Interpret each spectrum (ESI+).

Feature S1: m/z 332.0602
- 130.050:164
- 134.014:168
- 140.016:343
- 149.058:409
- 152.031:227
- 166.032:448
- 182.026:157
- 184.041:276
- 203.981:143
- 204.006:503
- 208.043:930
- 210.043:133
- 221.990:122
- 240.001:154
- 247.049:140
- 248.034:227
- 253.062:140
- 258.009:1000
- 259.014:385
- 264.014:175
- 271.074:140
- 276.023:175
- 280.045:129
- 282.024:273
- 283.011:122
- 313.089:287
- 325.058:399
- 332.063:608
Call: Small ions: 130.050 C5H8NO3+. Formula: undetermined. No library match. Elutes at 1.7 min.

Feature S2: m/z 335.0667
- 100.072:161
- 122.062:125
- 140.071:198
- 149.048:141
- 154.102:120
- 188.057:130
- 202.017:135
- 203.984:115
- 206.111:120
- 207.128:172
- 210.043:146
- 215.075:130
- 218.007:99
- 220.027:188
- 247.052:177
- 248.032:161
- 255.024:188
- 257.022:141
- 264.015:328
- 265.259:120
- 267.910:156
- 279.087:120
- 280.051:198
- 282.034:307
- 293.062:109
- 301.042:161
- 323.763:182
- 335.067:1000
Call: Composition C13H16N2NaO5S+; not identified further. Another ion of the same compound would help confirm this. Elutes at 1.6 min.

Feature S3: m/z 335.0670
- 130.047:9 [C3H9NNaO3+]
- 140.070:8 [C7H10NO2+ loss of C6H6NNaO3S]
- 152.032:57 [C5H7NNaO3+ loss of C8H9NO2S]
- 155.033:10 [C7H7O4+ loss of C6H9N2NaOS]
- 160.043:10 [C6H10NO2S+ loss of C7H6NNaO3]
- 166.831:8
- 170.042:13 [C5H9NNaO4+ loss of C8H7NOS]
- 171.081:9
- 177.058:8 [C7H13O3S+ loss of C6H3N2NaO2]
- 187.775:8
- 204.009:41 [C8H7NNaO2S+ loss of C5H9NO3]
- 206.024:74 [C8H9NNaO2S+ loss of C5H7NO3]
- 208.041:9 [C8H11NNaO2S+ loss of C5H5NO3]
- 221.989:11
- 224.031:13
- 232.041:9
- 247.051:36 [C10H12N2NaO2S+ loss of C3H4O3]
- 248.037:27
- 282.028:9
- 285.031:10
- 286.090:12
- 293.061:27 [C13H13N2O4S+ loss of H3NaO]
- 299.091:9
- 321.096:13
- 325.996:9
- 326.054:8
- 327.055:7
- 335.068:1000 [C13H16N2NaO5S+ precursor]
Call: Likely Acetaminophen mercapturate, CC(=O)Nc1ccc(O)c(SCC(NC(C)=O)C(=O)O)c1 (C13H16N2O5S, [M+Na]+). Class: Carboxylic acids and derivatives. (p = 0.70). Elutes at 1.6 min.
Candidates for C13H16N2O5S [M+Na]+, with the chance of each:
  Acetaminophen mercapturate, CC(=O)Nc1ccc(O)c(SCC(NC(C)=O)C(=O)O)c1: 70%
  not listed: 30%

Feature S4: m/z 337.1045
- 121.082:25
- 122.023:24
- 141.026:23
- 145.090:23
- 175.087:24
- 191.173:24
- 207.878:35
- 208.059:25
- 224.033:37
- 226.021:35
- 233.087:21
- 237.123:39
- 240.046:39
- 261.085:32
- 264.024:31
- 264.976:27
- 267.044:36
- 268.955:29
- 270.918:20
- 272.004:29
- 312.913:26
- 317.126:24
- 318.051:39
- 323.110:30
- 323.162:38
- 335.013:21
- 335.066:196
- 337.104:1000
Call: Best ion formula, uncertain: C18H18NaO5+. Another ion of the same compound would help confirm this. Elutes at 1.8 min.

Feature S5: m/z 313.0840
- 105.035:130
- 127.113:86
- 140.016:752 [C6H6NOS+ loss of C7H11NO4]
- 142.012:56
- 149.059:520 [C9H9O2+ loss of C4H8N2O3S]
- 162.053:67
- 166.028:348
- 167.022:72
- 182.024:255
- 183.028:121
- 184.039:151 [C11H6NO2+ loss of C2H11NO3S]
- 186.037:109 [C11H8NS+ loss of C2H9NO5]
- 188.077:63
- 208.042:1000 [C10H10NO2S+ loss of C3H7NO3]
- 209.048:95
- 225.008:63
- 225.068:155 [C10H13N2O2S+ loss of C3H4O3]
- 226.069:151
- 247.010:77
- 255.082:63
- 271.080:311
- 272.087:70
- 286.034:67
- 288.927:74
- 295.075:60 [C13H15N2O4S+ loss of H2O]
- 300.856:63
- 311.214:74
- 313.088:195 [C13H17N2O5S+ precursor]
Call: Likely Acetaminophen mercapturate, CC(=O)Nc1ccc(O)c(SCC(NC(C)=O)C(=O)O)c1 (C13H16N2O5S, [M+H]+). Class: Carboxylic acids and derivatives. (p = 0.71). Elutes at 1.6 min.
Candidates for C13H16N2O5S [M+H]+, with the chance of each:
  Acetaminophen mercapturate, CC(=O)Nc1ccc(O)c(SCC(NC(C)=O)C(=O)O)c1: 71%
  not listed: 29%

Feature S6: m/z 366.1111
- 114.030:62 [C3H4N3O2+]
- 116.036:94
- 134.055:96
- 160.042:1000 [C6H10NO2S+]
- 180.088:59 [C6H14NO5+ loss of C10H6N2S]
- 186.067:51 [C10H8N3O+ loss of C6H12O4S]
- 190.050:68 [C10H8NO3+ loss of C6H12N2O2S]
- 215.075:224 [C10H15O3S+ loss of C6H5N3O2]
- 225.099:59
- 231.996:65
- 238.992:57
- 273.054:79 [C10H13N2O5S+ loss of C6H7N]
- 274.155:59 [C15H20N3O2+ loss of CO3S]
- 276.974:71
- 280.996:57
- 282.045:59
- 299.108:59
- 311.957:57
- 312.984:91
- 319.198:57
- 337.132:113
- 339.230:79
- 341.237:57
- 342.174:57
- 350.061:59
- 351.983:59
- 357.233:65
- 364.167:57
Call: Likely formula C16H19N3O5S ([M+H]+, ion C16H20N3O5S+). This scan alone may not settle the call. (p = 0.72). Elutes at 1.5 min.

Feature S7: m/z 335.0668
- 119.048:9 [C6H8NaO+]
- 121.026:7 [C5H6NaO2+]
- 152.027:11
- 153.043:6 [C8H6N2Na+ loss of C5H10O5S]
- 154.999:8
- 173.093:7
- 188.016:7 [C10H6NOS+ loss of C3H10NNaO4]
- 204.010:30 [C8H7NNaO2S+ loss of C5H9NO3]
- 206.024:49 [C8H9NNaO2S+ loss of C5H7NO3]
- 207.029:17
- 210.040:9 [C9H8NO5+ loss of C4H8NNaS]
- 238.047:7
- 247.054:18 [C12H11N2O2S+ loss of CH5NaO3]
- 248.032:32
- 259.017:7
- 275.127:7
- 282.031:25
- 282.305:6
- 284.168:7
- 292.931:7
- 293.017:7
- 293.053:30
- 294.055:15
- 300.042:8
- 313.972:6
- 327.044:8
- 333.050:16
- 335.066:1000 [C13H16N2NaO5S+ precursor]
Call: Best ion formula, uncertain: C13H16N2NaO5S+. (p = 0.58). Elutes at 1.6 min.
Candidates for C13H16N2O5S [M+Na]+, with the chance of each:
  Acetaminophen mercapturate, CC(=O)Nc1ccc(O)c(SCC(NC(C)=O)C(=O)O)c1: 44%
  not listed: 56%

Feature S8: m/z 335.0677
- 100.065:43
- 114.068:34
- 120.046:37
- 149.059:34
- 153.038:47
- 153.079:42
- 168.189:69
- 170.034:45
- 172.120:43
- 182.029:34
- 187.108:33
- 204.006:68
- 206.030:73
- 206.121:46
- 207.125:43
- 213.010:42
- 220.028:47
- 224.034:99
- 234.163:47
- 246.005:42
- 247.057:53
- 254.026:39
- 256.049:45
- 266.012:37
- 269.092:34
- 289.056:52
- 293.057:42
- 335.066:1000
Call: Best ion formula, uncertain: C13H16N2NaO5S+. Elutes at 1.6 min.

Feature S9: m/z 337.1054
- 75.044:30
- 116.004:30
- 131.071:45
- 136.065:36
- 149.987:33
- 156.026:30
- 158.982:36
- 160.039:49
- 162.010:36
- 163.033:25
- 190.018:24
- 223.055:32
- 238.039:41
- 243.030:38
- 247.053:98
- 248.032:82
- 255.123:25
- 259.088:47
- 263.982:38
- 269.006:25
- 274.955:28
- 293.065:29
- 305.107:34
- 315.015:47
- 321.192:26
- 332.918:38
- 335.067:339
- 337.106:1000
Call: Best ion formula, uncertain: C18H18NaO5+. Another ion of the same compound would help confirm this. Elutes at 1.7 min.

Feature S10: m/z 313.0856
- 130.049:118 [C5H8NO3+ (*CC(NC(C)=O)C(=O)O)]
- 139.987:33
- 140.016:442 [C6H6NOS+ loss of C7H11NO4]
- 141.021:58
- 149.005:74 [C8H5OS+ loss of C5H12N2O4]
- 149.059:63 [C9H9O2+ loss of C4H8N2O3S]
- 152.071:33
- 166.031:539 [C8H8NOS+ loss of C5H9NO4]
- 167.035:39
- 182.027:274 [C8H8NO2S+ (*Sc1cc(NC(C)=O)ccc1O)]
- 184.041:66
- 194.027:43 [C9H8NO2S+ loss of C4H9NO3]
- 208.043:1000 [C10H10NO2S+ loss of C3H7NO3]
- 209.041:63
- 210.036:56
- 211.055:31
- 225.068:225 [C10H13N2O2S+ loss of C3H4O3]
- 226.072:33
- 229.066:54
- 253.063:71 [C11H13N2O3S+ loss of C2H4O2]
- 254.048:51 [C11H12NO4S+ loss of C2H5NO]
- 271.075:395 [C11H15N2O4S+ loss of C2H2O]
- 272.082:112
- 273.079:32
- 295.074:176 [C13H15N2O4S+ loss of H2O]
- 313.085:567 [C13H17N2O5S+ precursor]
Call: Likely Acetaminophen mercapturate, CC(=O)Nc1ccc(O)c(SCC(NC(C)=O)C(=O)O)c1 (C13H16N2O5S, [M+H]+). Class: Carboxylic acids and derivatives. (p = 0.73). Elutes at 1.6 min.
Candidates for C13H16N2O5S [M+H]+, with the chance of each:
  Acetaminophen mercapturate, CC(=O)Nc1ccc(O)c(SCC(NC(C)=O)C(=O)O)c1: 73%
  not listed: 27%

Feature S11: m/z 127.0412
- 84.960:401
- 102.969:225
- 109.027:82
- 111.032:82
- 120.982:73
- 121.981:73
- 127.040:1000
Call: Likely inorganic or metal-containing ion. This scan alone may not settle the call. (p = 0.55). Elutes at 1.4 min.

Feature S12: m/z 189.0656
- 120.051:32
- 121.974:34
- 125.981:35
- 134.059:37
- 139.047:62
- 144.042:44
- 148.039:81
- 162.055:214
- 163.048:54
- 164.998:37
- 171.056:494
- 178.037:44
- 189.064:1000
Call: Precursor loses H2O to 171.056, HCN to 162.055. Candidate ion formulas, none certain: C10H9N2O2+ (50% of fragment height). The first would be C10H8N2O2 as [M+H]+. Under C10H9N2O2+: fragment formulas: 171.056 C10H7N2O+, 162.055 C9H8NO2+, 148.039 C8H6NO2+, 134.059 C8H8NO+. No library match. Elutes at 1.6 min.

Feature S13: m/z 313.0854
- 88.037:48
- 89.042:45 [C4H9S+]
- 108.042:50
- 130.049:111 [C5H8NO3+ (*CC(NC(C)=O)C(=O)O)]
- 140.016:501 [C6H6NOS+ loss of C7H11NO4]
- 141.020:60
- 146.004:47
- 149.061:178
- 162.021:48
- 162.056:61 [C9H8NO2+ loss of C4H9NO3S]
- 166.031:380 [C8H8NOS+ loss of C5H9NO4]
- 167.029:86
- 182.030:252
- 184.041:81 [C11H6NO2+ loss of C2H11NO3S]
- 190.039:55
- 208.044:1000 [C10H10NO2S+ loss of C3H7NO3]
- 209.046:68
- 225.070:246 [C10H13N2O2S+ loss of C3H4O3]
- 229.061:61 [C12H9N2O3+ loss of CH8O2S]
- 235.759:48
- 253.061:220
- 254.047:103 [C11H12NO4S+ loss of C2H5NO]
- 265.241:47
- 271.075:511 [C11H15N2O4S+ loss of C2H2O]
- 272.077:69
- 273.010:61
- 295.076:260 [C13H15N2O4S+ loss of H2O]
- 313.082:380 [C13H17N2O5S+ precursor]
Call: Likely Acetaminophen mercapturate, CC(=O)Nc1ccc(O)c(SCC(NC(C)=O)C(=O)O)c1 (C13H16N2O5S, [M+H]+). Class: Carboxylic acids and derivatives. (p = 0.72). Elutes at 1.6 min.
Candidates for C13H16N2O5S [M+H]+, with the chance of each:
  Acetaminophen mercapturate, CC(=O)Nc1ccc(O)c(SCC(NC(C)=O)C(=O)O)c1: 72%
  not listed: 28%

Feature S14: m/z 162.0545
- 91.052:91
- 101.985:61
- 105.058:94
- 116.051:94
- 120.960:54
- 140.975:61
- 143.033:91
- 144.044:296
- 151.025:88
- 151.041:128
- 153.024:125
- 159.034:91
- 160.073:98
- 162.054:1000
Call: Best ion formula, uncertain: C9H8NO2+. May be an in-source fragment. Elutes at 1.5 min.

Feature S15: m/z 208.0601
- 116.048:46
- 144.050:34
- 162.054:1000 [C9H8NO2+ loss of CH2O2]
- 163.057:100
- 190.050:317 [C10H8NO3+ loss of H2O]
- 191.051:46
- 208.058:217
Call: Likely formula C10H9NO4 ([M+H]+, ion C10H10NO4+). This scan alone may not settle the call. (p = 0.88). Elutes at 1.5 min.

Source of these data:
Sample origin: Homo sapiens
MS platform: impact
This injection: extract: ethanol-water (9:1); material: feces; method: C18 reverse phase, ESI positive, Maxis Impact HD; clinical group: healthy; time: day 18
Dataset: Malawi Legume Study
